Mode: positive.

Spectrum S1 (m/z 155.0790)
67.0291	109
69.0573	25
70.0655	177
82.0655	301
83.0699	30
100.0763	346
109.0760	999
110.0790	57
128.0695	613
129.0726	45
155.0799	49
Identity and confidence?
[M+H]+ of C7H10N2O2, probably 1-(cyanomethyl)pyrrolidine-2-carboxylic acid, N#CCN1CCCC1C(=O)O. Class: Carboxylic acids and derivatives. (p = 0.72). Retention 4.3 min. CE 20.
Candidates for C7H10N2O2 [M+H]+, with the chance of each: 1-(cyanomethyl)pyrrolidine-2-carboxylic acid, N#CCN1CCCC1C(=O)O (0.72) | other (0.28)

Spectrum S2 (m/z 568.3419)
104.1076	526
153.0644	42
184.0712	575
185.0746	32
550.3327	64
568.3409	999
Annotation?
Precursor loses H2O to 550.3327. Probably LPC 22:6, C30H50NO7P, as [M+H]+. This scan alone may not settle the call. (p = 0.81). Retention 4.4 min. CE 20.

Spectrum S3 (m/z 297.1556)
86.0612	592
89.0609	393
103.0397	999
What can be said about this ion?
Composition C12H25O8+; not identified further. This scan alone may not settle the call. (p = 0.95). Retention 4.4 min. CE 20.

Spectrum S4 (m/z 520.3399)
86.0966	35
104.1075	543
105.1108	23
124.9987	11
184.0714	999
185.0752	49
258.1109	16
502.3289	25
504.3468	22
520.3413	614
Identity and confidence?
Ion C26H51NO7P+, likely [M+H]+ of C26H50NO7P; structure open. Class: Glycerophospholipids. (p = 0.97). Retention 4.4 min. CE 20.

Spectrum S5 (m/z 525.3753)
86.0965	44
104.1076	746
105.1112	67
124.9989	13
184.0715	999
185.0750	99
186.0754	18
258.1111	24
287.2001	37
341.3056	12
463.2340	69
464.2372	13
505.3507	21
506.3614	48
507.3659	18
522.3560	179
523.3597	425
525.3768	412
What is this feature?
Composition C26H55NO7P+; not identified further. Class: Glycerophospholipids. What was isolated is the M+1 isotope of that ion. (p = 0.98). Retention 4.5 min. CE 20.

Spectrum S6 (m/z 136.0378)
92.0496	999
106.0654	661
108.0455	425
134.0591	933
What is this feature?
Ion formula probably C7H6NO2+. Some main peaks are unassigned, so the spectrum may be mixed. Retention 4.5 min. CE 20.

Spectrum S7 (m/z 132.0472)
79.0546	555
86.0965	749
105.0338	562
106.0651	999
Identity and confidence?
Ion formula probably C5H10NOS+. This ion alone may not settle the call. Some main peaks are unassigned, so the spectrum may be mixed. Retention 4.5 min. CE 20.

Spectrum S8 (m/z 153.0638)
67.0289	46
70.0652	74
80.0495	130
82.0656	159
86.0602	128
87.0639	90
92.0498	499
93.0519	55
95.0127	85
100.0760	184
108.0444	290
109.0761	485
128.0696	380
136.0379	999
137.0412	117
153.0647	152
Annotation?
Precursor loses NH3 to 136.0379. Ion C7H9N2O2+, likely [M+H]+ of C7H8N2O2; structure open. Class: Pyridines and derivatives. (p = 0.89). Retention 4.5 min. CE 20.
Candidates for C7H8N2O2 [M+H]+, with the chance of each: N1-Methyl-4-pyridone-3-carboxamide, Cn1ccc(=O)c(C(N)=O)c1 (0.42) | 3,5-diaminobenzoic acid, Nc1cc(N)cc(C(=O)O)c1 (0.06) | other (0.52)

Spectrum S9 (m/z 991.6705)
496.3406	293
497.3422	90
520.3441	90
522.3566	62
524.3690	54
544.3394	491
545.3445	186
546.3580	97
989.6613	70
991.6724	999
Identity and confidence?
Composition C48H101N2O14P2+; not identified further. This ion alone may not settle the call. Retention 4.5 min. CE 20.

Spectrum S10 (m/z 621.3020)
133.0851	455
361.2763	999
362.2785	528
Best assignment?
Ion formula probably C29H50O12P+. This ion alone may not settle the call. (p = 0.68). Retention 4.5 min. CE 20.

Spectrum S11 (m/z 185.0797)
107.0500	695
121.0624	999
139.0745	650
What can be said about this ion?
Precursor loses CH2O2 to 139.0745, CH2O2 + H2O to 121.0624. Ion C9H13O4+, likely [M+H]+ of C9H12O4; structure open. This scan alone may not settle the call. (p = 0.79). Retention 4.6 min. CE 20.

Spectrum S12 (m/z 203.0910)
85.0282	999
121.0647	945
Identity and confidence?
Composition C9H15O5+; not identified further. This ion alone may not settle the call. (p = 0.94). Retention 4.7 min. CE 20.

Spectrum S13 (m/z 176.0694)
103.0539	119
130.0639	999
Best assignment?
Precursor loses CH2O2 to 130.0639. [M+H]+ of C10H9NO2, probably Indole-3-acetic acid, O=C(O)Cc1c[nH]c2ccccc12. Class: Indoles and derivatives. (p = 0.71). Retention 4.7 min. CE 20.
Candidates for C10H9NO2 [M+H]+, with the chance of each: Indole-3-acetic acid, O=C(O)Cc1c[nH]c2ccccc12 (0.71) | other (0.29)

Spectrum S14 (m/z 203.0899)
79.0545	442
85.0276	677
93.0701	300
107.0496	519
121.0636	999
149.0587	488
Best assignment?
Precursor loses 3 H2O to 149.0587. Ion formula probably C9H15O5+. This ion alone may not settle the call. (p = 0.90). Retention 4.9 min. CE 20.

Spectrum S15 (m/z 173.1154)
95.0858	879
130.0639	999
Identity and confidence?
Ion formula probably C9H17O3+. This scan alone may not settle the call. (p = 0.78). Retention 5.0 min. CE 20.

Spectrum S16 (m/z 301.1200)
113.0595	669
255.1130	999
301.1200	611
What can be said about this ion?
Precursor loses CH2O2 to 255.1130. Ion formula probably C16H17N2O4+. (p = 0.75). Retention 5.0 min. CE 20.

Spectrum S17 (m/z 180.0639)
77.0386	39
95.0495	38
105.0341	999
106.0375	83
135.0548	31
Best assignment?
Ion formula probably C9H10NO3+. This scan alone may not settle the call. (p = 0.87). Retention 5.2 min. CE 20.

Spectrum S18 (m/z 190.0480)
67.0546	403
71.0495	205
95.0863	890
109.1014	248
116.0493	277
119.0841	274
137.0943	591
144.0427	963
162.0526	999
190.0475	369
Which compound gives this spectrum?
Precursor loses CO to 162.0526, CH2O2 to 144.0427. Composition C10H8NO3+; not identified further. This scan alone may not settle the call. Retention 5.2 min. CE 20.

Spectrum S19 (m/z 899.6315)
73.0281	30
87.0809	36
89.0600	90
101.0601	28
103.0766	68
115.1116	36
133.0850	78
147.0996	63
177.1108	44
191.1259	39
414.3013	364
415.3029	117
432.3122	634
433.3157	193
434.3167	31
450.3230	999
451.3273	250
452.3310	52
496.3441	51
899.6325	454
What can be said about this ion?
Composition C52H87N2O10+; not identified further. This scan alone may not settle the call. (p = 0.98). Retention 5.3 min. CE 20.

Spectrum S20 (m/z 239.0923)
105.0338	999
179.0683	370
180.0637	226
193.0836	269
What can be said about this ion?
Ion formula probably C12H15O5+. (p = 0.72). Retention 5.3 min. CE 20.
Candidates for C12H14O5 [M+H]+, with the chance of each: [(2R)-1-acetyloxy-3-hydroxypropan-2-yl] benzoate, CC(=O)OCC(CO)OC(=O)c1ccccc1 (0.11) | [(2R)-3-acetyloxy-2-hydroxypropyl] benzoate, CC(=O)OCC(O)COC(=O)c1ccccc1 (0.04) | other (0.85)

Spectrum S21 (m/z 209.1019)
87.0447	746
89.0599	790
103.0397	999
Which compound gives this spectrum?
Ion formula probably C8H17O6+. (p = 0.74). Retention 5.4 min. CE 20.

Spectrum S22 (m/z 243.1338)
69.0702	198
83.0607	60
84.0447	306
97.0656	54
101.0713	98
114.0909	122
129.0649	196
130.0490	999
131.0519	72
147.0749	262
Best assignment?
Precursor loses C5H7NO3 to 114.0909. Ion C11H19N2O4+, likely [M+H]+ of C11H18N2O4; structure open. (p = 0.78). Retention 5.4 min. CE 20.

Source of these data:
Species: Homo sapiens
MS platform: Bruker Impact II QqTOF
Preparation in this study: Serum extracted with methanol and methyl tert-butyl ether, polar phase reconstituted in acetonitrile/water; HILIC (SeQuant ZIC-pHILIC) LC-MS/MS on Bruker Impact II QqTOF, data-dependent acquisition, positive mode.
Method: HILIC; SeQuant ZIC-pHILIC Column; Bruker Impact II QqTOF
Clinical group: compensated NAFLD-related cirrhosis
Material: serum
This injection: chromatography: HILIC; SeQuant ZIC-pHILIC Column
Study: Cirrhosis-related metabolomics study
Repository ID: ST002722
